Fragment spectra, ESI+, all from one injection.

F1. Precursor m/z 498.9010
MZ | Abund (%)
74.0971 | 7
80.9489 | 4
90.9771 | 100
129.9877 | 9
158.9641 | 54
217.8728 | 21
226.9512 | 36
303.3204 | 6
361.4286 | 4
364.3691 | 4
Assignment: Likely salt cluster ion: C7H3O10F6Na6+. Confidence 0.96. RT = 12.3 min

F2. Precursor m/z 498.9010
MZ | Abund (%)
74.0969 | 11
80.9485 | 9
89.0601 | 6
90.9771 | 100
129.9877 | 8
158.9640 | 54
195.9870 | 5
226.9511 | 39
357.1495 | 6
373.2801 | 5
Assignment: Likely salt cluster ion: C7H3O10F6Na6+. Confidence 0.96. RT = 12.2 min

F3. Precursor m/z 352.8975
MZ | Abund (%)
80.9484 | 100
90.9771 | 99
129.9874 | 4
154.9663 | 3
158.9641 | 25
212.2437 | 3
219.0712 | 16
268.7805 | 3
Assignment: Reads as inorganic or metal-containing ion. Confidence 0.80. RT = 12.2 min

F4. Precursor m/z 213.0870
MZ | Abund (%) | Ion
73.0290 | 100 | C3H5O2+
114.0384 | 5 | 
141.0658 | 70 | C6H9N2O2+
213.0874 | 52 | C9H13N2O4+ (precursor)
Assignment: Likely formula C9H12N2O4 ([M+H]+, ion C9H13N2O4+). Confidence 0.89. RT = 12.2 min

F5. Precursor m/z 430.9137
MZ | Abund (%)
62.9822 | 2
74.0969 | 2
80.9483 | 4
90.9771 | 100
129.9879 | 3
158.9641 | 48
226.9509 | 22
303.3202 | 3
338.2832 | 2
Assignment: Likely salt cluster ion: C6H6O12Na7+. Confidence 0.84. RT = 12.3 min

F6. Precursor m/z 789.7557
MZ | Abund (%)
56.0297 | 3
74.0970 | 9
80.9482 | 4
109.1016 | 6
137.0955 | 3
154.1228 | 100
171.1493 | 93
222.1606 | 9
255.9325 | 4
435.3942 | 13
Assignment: By mass alone: 171.1493 C9H19N2O+, 154.1228 C9H16NO+, 109.1016 C8H13+, 74.0970 C4H12N+. No confident formula. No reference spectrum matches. RT = 12.2 min

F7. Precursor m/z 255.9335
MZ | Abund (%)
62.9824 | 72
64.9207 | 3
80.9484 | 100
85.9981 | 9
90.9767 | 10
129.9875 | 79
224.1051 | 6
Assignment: Reads as inorganic or metal-containing ion. Confidence 0.80. RT = 12.3 min

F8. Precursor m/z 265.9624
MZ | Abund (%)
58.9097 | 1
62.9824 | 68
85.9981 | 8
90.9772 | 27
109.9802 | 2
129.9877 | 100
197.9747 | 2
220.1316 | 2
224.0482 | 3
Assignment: Reads as inorganic or metal-containing ion. Confidence 0.80. RT = 12.2 min

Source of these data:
Source given for the study: environmental samples
Instrument: Q Exactive
Preparation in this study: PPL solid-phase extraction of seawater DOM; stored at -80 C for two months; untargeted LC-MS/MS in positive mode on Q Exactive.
Method: LC-MS/MS positive mode, Q Exactive
Time: start (T0)
Depth: 125m
Setting: shipboard incubation experiment
Material: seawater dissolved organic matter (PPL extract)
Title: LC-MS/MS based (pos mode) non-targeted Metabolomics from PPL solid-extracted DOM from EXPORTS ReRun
